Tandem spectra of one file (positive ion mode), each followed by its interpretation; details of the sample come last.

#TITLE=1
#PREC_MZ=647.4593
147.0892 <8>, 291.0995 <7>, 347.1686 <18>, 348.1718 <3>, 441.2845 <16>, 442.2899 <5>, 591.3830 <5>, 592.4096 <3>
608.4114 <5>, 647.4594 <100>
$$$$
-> Best ion formula, uncertain: C42H64O3P+. This spectrum alone may not be enough to confirm it. RT 475 s.

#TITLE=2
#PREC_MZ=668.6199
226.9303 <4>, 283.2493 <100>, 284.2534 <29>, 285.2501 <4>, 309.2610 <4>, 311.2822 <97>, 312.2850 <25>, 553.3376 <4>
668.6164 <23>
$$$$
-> Best ion formula, uncertain: C41H82NO5+. This spectrum alone may not be enough to confirm it. RT 477 s.

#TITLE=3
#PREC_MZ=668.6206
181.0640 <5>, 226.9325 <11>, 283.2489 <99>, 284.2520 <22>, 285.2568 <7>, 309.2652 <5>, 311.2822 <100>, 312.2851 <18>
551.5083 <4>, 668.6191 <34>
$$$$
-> Best ion formula, uncertain: C41H82NO5+. This spectrum alone may not be enough to confirm it. RT 479 s.

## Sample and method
Species: Staphylococcus sp.
Acquired on: impact HD
Extract: SPE HLB, 100% MeOH elution
Medium: TSB
Setting: human skin isolate
Material: culture extract of skin isolate
Study: Human Skin Microbiome Isolates
